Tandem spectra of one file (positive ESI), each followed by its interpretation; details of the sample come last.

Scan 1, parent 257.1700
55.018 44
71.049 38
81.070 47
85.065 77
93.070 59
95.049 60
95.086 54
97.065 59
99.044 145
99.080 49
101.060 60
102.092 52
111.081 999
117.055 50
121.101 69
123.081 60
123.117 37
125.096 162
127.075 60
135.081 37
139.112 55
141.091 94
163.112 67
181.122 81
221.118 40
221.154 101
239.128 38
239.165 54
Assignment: Low-mass fragments fit 95.086 C7H11+, 93.070 C7H9+. Observed at 132 s.

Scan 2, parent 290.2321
71.050 180 C4H7O+
81.070 298 C6H9+
85.065 175 C5H9O+
99.044 278 C5H7O2+ (C10H25NO2 lost)
102.091 475
109.065 120 C7H9O+ (C8H23NO3 lost)
109.101 205 C8H13+ (C7H19NO4 lost)
111.081 176 C7H11O+ (C8H21NO3 lost)
123.081 265
123.117 504 C9H15+ (C6H17NO4 lost)
125.096 142
127.112 235 C8H15O+ (C7H17NO3 lost)
133.101 186
143.094 264
145.050 186 C6H9O4+ (C9H23N lost)
149.097 152 C10H13O+ (C5H19NO3 lost)
151.112 193 C10H15O+ (C5H17NO3 lost)
173.133 126 C13H17+ (C2H15NO4 lost)
191.143 274 C13H19O+ (C2H13NO3 lost)
193.138 189
195.102 275
202.108 450
209.120 121
209.154 999 C13H21O2+ (C2H11NO2 lost)
227.164 219 C13H23O3+ (C2H9NO lost)
237.112 447
255.122 337
273.132 120
Assignment: Tentative composition C15H32NO4+. A better scan would help confirm this. Confidence 0.70. Observed at 133 s.

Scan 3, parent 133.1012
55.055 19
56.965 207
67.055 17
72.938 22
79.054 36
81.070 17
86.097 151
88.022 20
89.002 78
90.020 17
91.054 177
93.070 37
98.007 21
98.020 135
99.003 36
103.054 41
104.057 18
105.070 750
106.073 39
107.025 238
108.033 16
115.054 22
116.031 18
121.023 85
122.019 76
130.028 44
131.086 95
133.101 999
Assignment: Mass differences fit C2H4 to 105.070, C3H6 to 91.054. Low-mass fragments fit 131.086 C10H11+, 105.070 C8H9+, 103.054 C8H7+, 91.054 C7H7+. Possible markers: 91.054 (benzyl or tropylium). Observed at 133 s.

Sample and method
Species: Homo sapiens
MS platform: Q Exactive
Study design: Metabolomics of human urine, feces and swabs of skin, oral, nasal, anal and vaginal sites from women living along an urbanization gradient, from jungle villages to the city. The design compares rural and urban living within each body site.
This injection: extract: ethanol-water (9:1); clinical group: healthy; method: C18 positive ESI, Q Exactive; material: vagina
Study: Amerindians UrbanizationGradient
